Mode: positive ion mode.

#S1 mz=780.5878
639.5697; 1000 C43H75O3+ / 389.3049; 901 C25H41O3+ / 184.0732; 737 C5H15NO4P+ / 95.0855; 410 C7H11+ / 93.0698; 344 C7H9+ / 91.0542; 405 C7H7+ / 86.0963; 324 C5H12N+ / 85.1013; 337 C6H13+ / 83.0855; 410 C6H11+ / 81.0700; 545 C6H9+ / 79.0543; 365 C6H7+ / 71.0855; 783 C5H11+ / 69.0699; 596 C5H9+ / 67.0543; 585 C5H7+ / 59.0494; 510 C3H7O+ / 57.0702; 931 C4H9+ / 57.0338; 462 C3H5O+ / 55.0546; 533 C4H7+
Assignment: Tentative composition C45H83NO7P+. Eluted at 225 s.

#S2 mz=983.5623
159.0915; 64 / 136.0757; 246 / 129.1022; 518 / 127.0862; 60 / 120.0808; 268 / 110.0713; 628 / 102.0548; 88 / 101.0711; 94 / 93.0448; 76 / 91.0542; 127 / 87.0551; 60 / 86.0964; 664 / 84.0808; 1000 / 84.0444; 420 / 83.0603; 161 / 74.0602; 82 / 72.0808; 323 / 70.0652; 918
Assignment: Low-mass fragments fit 159.0915 C10H11N2+, 136.0757 C8H10NO+, 129.1022 C6H13N2O+, 127.0862 C6H11N2O+, 120.0808 C8H10N+, 110.0713 C5H8N3+, 102.0548 C4H8NO2+, 101.0711 C4H9N2O+, 93.0448 C5H5N2+, 91.0542 C7H7+, 87.0551 C3H7N2O+, 86.0964 C5H12N+, 84.0808 C5H10N+, 84.0444 C4H6NO+, 83.0603 C4H7N2+, 74.0602 C3H8NO+, 72.0808 C4H10N+, 70.0652 C4H8N+. Possible markers: 136.0757 (tyrosine immonium), 120.0808 (phenylalanine immonium), 110.0713 (histidine immonium). Eluted at 368 s.

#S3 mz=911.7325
911.7344; 656 C55H100NaO8+ precursor / 893.7190; 354 C55H98NaO7+ loss of H2O / 823.6403; 1000 C50H88NaO7+ loss of C5H12O / 771.6053; 208 / 658.5180; 131 C41H70O6+• / 655.4864; 105 / 599.4984; 99 / 461.3587; 107 C27H50NaO4+ / 335.2187; 199 C18H32NaO4+ / 109.1012; 138 C8H13+ / 95.0855; 317 C7H11+ / 93.0699; 137 C7H9+ / 83.0856; 156 C6H11+ / 81.0699; 353 C6H9+ / 79.0543; 152 C6H7+ / 71.0856; 168 C5H11+ / 69.0700; 195 C5H9+ / 67.0543; 333 C5H7+
Assignment: Tentative composition C55H100NaO8+. Eluted at 283 s.

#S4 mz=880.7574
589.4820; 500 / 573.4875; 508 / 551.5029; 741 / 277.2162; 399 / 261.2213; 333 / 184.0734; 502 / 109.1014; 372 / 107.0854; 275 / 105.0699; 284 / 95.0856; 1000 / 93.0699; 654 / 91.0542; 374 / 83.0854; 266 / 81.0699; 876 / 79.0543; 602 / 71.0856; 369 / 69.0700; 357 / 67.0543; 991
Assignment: Low-mass fragments fit 109.1014 C8H13+, 107.0854 C8H11+, 105.0699 C8H9+, 95.0856 C7H11+, 93.0699 C7H9+, 91.0542 C7H7+, 83.0854 C6H11+, 81.0699 C6H9+, 79.0543 C6H7+, 71.0856 C5H11+, 69.0700 C5H9+, 67.0543 C5H7+. Possible markers: 91.0542 (benzyl or tropylium). Eluted at 263 s.

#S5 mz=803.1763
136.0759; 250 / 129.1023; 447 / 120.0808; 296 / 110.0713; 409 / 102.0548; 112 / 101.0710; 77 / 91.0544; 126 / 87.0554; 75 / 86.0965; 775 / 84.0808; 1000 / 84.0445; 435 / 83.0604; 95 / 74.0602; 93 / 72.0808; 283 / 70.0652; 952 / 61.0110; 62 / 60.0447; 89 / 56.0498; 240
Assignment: Low-mass fragments fit 136.0759 C8H10NO+, 129.1023 C6H13N2O+, 120.0808 C8H10N+, 110.0713 C5H8N3+, 102.0548 C4H8NO2+, 101.0710 C4H9N2O+, 91.0544 C7H7+, 87.0554 C3H7N2O+, 86.0965 C5H12N+, 84.0808 C5H10N+, 84.0445 C4H6NO+, 83.0604 C4H7N2+, 74.0602 C3H8NO+, 72.0808 C4H10N+, 70.0652 C4H8N+, 60.0447 C2H6NO+, 56.0498 C3H6N+. Possible markers: 136.0759 (tyrosine immonium), 120.0808 (phenylalanine immonium), 110.0713 (histidine immonium). Eluted at 370 s.

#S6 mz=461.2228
372.1764; 45 C16H26N3O7+ loss of C3H7NO2 / 243.1340; 257 C11H19N2O4+ / 243.1100; 56 / 219.0973; 148 C8H15N2O5+ / 215.1391; 239 C10H19N2O3+ / 201.0871; 453 C8H13N2O4+ / 159.0919; 47 C10H11N2+ / 110.0714; 105 C5H8N3+ / 102.0550; 284 C4H8NO2+ / 90.0549; 158 C3H8NO2+ / 86.0964; 1000 C5H12N+ / 84.0809; 131 C5H10N+ / 84.0443; 536 C4H6NO+ / 74.0601; 43 C3H8NO+ / 72.0807; 222 C4H10N+ / 70.0653; 170 C4H8N+ / 60.0447; 47 C2H6NO+
Assignment: Ion C19H33N4O9+, likely [M+H]+ of C19H32N4O9; structure open. Eluted at 90 s.
Possible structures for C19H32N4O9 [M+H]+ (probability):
- CC(C)CC(N)C(=O)NC(CCC(=O)O)C(=O)NC(CCC(=O)O)C(=O)NC(C)C(=O)O (in silico), p=0.15
- other, p=0.85

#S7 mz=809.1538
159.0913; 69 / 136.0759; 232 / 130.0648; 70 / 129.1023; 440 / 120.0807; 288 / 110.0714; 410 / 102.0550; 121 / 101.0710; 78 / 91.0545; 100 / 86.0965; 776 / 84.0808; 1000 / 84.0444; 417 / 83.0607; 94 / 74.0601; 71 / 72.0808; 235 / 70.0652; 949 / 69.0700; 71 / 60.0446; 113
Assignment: Low-mass fragments fit 159.0913 C10H11N2+, 136.0759 C8H10NO+, 130.0648 C9H8N+, 129.1023 C6H13N2O+, 120.0807 C8H10N+, 110.0714 C5H8N3+, 102.0550 C4H8NO2+, 101.0710 C4H9N2O+, 91.0545 C7H7+, 86.0965 C5H12N+, 84.0808 C5H10N+, 84.0444 C4H6NO+, 83.0607 C4H7N2+, 74.0601 C3H8NO+, 72.0808 C4H10N+, 70.0652 C4H8N+, 69.0700 C5H9+, 60.0446 C2H6NO+. Possible markers: 136.0759 (tyrosine immonium), 120.0807 (phenylalanine immonium), 110.0714 (histidine immonium). Eluted at 366 s.

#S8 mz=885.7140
885.7131; 595 C50H97N2O10+ precursor / 867.7041; 421 C50H95N2O9+ loss of H2O / 797.6259; 1000 C45H85N2O9+ loss of C5H12O / 745.5973; 330 / 715.5760; 106 / 629.4771; 174 / 573.4828; 225 C32H65N2O6+ / 461.3599; 384 C24H49N2O6+ / 449.2860; 168 C21H41N2O8+ / 377.2686; 183 C23H37O4+ / 335.2184; 312 C15H31N2O6+ / 109.1010; 182 C8H13+ / 95.0855; 284 C7H11+ / 85.1011; 184 C6H13+ / 81.0698; 348 C6H9+ / 71.0855; 400 C5H11+ / 69.0700; 179 C5H9+ / 67.0543; 415 C5H7+
Assignment: Tentative composition C50H97N2O10+. Another ion of the same compound would help confirm this. Eluted at 263 s.

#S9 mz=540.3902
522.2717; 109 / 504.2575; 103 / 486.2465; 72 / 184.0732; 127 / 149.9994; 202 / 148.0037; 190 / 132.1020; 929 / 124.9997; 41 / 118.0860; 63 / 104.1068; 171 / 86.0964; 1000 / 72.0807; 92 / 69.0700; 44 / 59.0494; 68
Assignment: Low-mass fragments fit 132.1020 C6H14NO2+, 118.0860 C5H12NO2+, 104.1068 C5H14NO+, 86.0964 C5H12N+, 72.0807 C4H10N+, 59.0494 C3H7O+. Possible markers: 104.1068 (choline). Eluted at 182 s.

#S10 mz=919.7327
919.7350; 1000 C57H100NaO7+ precursor / 637.4813; 92 / 319.2254; 26 C18H32NaO3+ / 317.2088; 172 C18H30NaO3+ / 135.1168; 47 C10H15+ / 121.1011; 79 C9H13+ / 109.1011; 73 C8H13+ / 107.0855; 54 C8H11+ / 105.0702; 58 C8H9+ / 97.1013; 50 C7H13+ / 95.0856; 151 C7H11+ / 93.0699; 132 C7H9+ / 91.0542; 94 C7H7+ / 83.0857; 89 C6H11+ / 81.0700; 228 C6H9+ / 79.0542; 98 C6H7+ / 69.0701; 148 C5H9+ / 67.0544; 214 C5H7+
Assignment: Tentative composition C57H100NaO7+. Eluted at 312 s.

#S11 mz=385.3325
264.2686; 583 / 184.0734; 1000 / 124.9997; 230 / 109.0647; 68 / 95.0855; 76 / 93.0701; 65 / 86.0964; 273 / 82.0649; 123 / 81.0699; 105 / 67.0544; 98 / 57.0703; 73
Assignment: Low-mass fragments fit 109.0647 C7H9O+, 95.0855 C7H11+, 93.0701 C7H9+, 86.0964 C5H12N+, 82.0649 C5H8N+, 81.0699 C6H9+, 67.0544 C5H7+, 57.0703 C4H9+. Eluted at 266 s.

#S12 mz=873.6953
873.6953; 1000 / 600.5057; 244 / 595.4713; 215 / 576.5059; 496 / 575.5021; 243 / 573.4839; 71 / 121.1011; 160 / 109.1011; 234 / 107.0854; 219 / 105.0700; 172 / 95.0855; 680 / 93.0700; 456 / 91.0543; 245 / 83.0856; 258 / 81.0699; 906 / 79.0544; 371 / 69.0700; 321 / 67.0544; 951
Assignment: Low-mass fragments fit 121.1011 C9H13+, 109.1011 C8H13+, 107.0854 C8H11+, 105.0700 C8H9+, 95.0855 C7H11+, 93.0700 C7H9+, 91.0543 C7H7+, 83.0856 C6H11+, 81.0699 C6H9+, 79.0544 C6H7+, 69.0700 C5H9+, 67.0544 C5H7+. Possible markers: 91.0543 (benzyl or tropylium). Eluted at 323 s.

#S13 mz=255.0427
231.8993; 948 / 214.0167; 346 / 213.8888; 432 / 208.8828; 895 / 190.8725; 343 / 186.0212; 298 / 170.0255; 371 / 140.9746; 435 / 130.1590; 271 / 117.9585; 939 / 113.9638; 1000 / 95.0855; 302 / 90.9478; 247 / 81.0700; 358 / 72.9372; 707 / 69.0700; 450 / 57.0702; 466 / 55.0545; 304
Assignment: Low-mass fragments fit 95.0855 C7H11+, 81.0700 C6H9+, 69.0700 C5H9+, 57.0702 C4H9+, 55.0545 C4H7+. Eluted at 380 s.

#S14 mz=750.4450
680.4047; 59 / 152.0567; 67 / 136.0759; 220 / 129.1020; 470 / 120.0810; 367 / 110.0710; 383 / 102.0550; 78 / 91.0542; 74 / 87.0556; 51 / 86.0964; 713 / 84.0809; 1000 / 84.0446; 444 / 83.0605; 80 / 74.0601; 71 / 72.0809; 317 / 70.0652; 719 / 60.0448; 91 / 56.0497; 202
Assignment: Low-mass fragments fit 136.0759 C8H10NO+, 129.1020 C6H13N2O+, 120.0810 C8H10N+, 110.0710 C5H8N3+, 102.0550 C4H8NO2+, 91.0542 C7H7+, 87.0556 C3H7N2O+, 86.0964 C5H12N+, 84.0809 C5H10N+, 84.0446 C4H6NO+, 83.0605 C4H7N2+, 74.0601 C3H8NO+, 72.0809 C4H10N+, 70.0652 C4H8N+, 60.0448 C2H6NO+, 56.0497 C3H6N+. Possible markers: 136.0759 (tyrosine immonium), 120.0810 (phenylalanine immonium), 110.0710 (histidine immonium). Eluted at 375 s.

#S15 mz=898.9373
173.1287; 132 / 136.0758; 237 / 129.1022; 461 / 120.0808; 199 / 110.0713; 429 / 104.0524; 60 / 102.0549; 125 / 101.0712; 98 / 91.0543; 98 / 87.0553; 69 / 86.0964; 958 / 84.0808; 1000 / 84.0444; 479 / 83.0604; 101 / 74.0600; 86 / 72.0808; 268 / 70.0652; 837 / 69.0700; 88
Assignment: Low-mass fragments fit 173.1287 C8H17N2O2+, 136.0758 C8H10NO+, 129.1022 C6H13N2O+, 120.0808 C8H10N+, 110.0713 C5H8N3+, 102.0549 C4H8NO2+, 101.0712 C4H9N2O+, 91.0543 C7H7+, 87.0553 C3H7N2O+, 86.0964 C5H12N+, 84.0808 C5H10N+, 84.0444 C4H6NO+, 83.0604 C4H7N2+, 74.0600 C3H8NO+, 72.0808 C4H10N+, 70.0652 C4H8N+, 69.0700 C5H9+. Possible markers: 136.0758 (tyrosine immonium), 120.0808 (phenylalanine immonium), 110.0713 (histidine immonium). Eluted at 362 s.

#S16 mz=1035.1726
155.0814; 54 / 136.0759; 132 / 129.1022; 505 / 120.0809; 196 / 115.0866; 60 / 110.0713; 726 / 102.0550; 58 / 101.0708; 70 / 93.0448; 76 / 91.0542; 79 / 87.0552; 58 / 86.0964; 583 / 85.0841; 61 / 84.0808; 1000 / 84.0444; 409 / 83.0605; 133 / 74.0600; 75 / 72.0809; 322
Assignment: Low-mass fragments fit 155.0814 C7H11N2O2+, 136.0759 C8H10NO+, 129.1022 C6H13N2O+, 120.0809 C8H10N+, 115.0866 C5H11N2O+, 110.0713 C5H8N3+, 102.0550 C4H8NO2+, 101.0708 C4H9N2O+, 93.0448 C5H5N2+, 91.0542 C7H7+, 87.0552 C3H7N2O+, 86.0964 C5H12N+, 84.0808 C5H10N+, 84.0444 C4H6NO+, 83.0605 C4H7N2+, 74.0600 C3H8NO+, 72.0809 C4H10N+. Possible markers: 120.0809 (phenylalanine immonium), 110.0713 (histidine immonium), 86.0964 (leucine or isoleucine immonium). Eluted at 370 s.

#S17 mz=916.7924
615.4944; 436 / 603.5308; 262 / 601.5168; 270 C39H69O4+ / 599.5051; 489 C39H67O4+ / 589.4846; 375 C37H65O5+ / 261.2217; 343 C18H29O+ / 121.1013; 223 C9H13+ / 109.1015; 294 C8H13+ / 107.0859; 306 C8H11+ / 95.0855; 795 C7H11+ / 93.0700; 459 C7H9+ / 91.0542; 308 C7H7+ / 83.0854; 287 C6H11+ / 81.0699; 1000 C6H9+ / 79.0542; 482 C6H7+ / 71.0857; 229 C5H11+ / 69.0699; 398 C5H9+ / 67.0543; 713 C5H7+
Assignment: Tentative composition C57H106NO7+. Eluted at 241 s.

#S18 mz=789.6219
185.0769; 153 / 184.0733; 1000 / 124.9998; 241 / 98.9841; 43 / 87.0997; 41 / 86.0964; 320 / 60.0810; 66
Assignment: Tentative composition C44H87NO8P+. What was isolated is the M+1 isotope of that ion. Eluted at 210 s.

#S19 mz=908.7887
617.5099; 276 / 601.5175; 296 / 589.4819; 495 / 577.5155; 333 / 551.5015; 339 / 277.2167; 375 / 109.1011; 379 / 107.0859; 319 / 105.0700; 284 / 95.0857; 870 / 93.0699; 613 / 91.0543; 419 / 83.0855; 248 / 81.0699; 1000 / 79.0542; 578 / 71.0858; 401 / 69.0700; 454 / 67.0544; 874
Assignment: Low-mass fragments fit 109.1011 C8H13+, 107.0859 C8H11+, 105.0700 C8H9+, 95.0857 C7H11+, 93.0699 C7H9+, 91.0543 C7H7+, 83.0855 C6H11+, 81.0699 C6H9+, 79.0542 C6H7+, 71.0858 C5H11+, 69.0700 C5H9+, 67.0544 C5H7+. Possible markers: 91.0543 (benzyl or tropylium). Eluted at 272 s.

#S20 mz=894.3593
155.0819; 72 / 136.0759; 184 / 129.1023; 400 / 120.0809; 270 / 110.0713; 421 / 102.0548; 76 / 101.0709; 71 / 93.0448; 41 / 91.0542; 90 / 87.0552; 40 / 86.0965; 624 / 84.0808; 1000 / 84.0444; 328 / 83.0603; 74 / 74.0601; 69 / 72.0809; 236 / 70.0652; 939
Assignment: Low-mass fragments fit 155.0819 C7H11N2O2+, 136.0759 C8H10NO+, 129.1023 C6H13N2O+, 120.0809 C8H10N+, 110.0713 C5H8N3+, 102.0548 C4H8NO2+, 101.0709 C4H9N2O+, 91.0542 C7H7+, 86.0965 C5H12N+, 84.0808 C5H10N+, 84.0444 C4H6NO+, 83.0603 C4H7N2+, 74.0601 C3H8NO+, 72.0809 C4H10N+, 70.0652 C4H8N+. Possible markers: 136.0759 (tyrosine immonium), 120.0809 (phenylalanine immonium), 110.0713 (histidine immonium). Eluted at 372 s.

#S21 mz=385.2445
270.1810; 66 C13H24N3O3+ / 229.1546; 175 C11H21N2O3+ / 215.1389; 130 C10H19N2O3+ / 171.1127; 57 C8H15N2O2+ / 143.1179; 115 C7H15N2O+ / 129.1022; 104 C6H13N2O+ / 120.0807; 59 C8H10N+ / 116.0706; 197 C5H10NO2+ / 110.0712; 70 C5H8N3+ / 86.0964; 562 C5H12N+ / 84.0807; 81 C5H10N+ / 84.0444; 47 C4H6NO+ / 72.0808; 416 C4H10N+ / 70.0652; 1000 C4H8N+
Assignment: Ion C18H33N4O5+, likely [M+H]+ of C18H32N4O5; structure open. Eluted at 138 s.

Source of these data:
Acquired on: Q Exactive
Method: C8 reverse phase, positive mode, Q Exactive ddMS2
Run type: pooled QC
Project: Mice GIMap Small-Intestine Positive
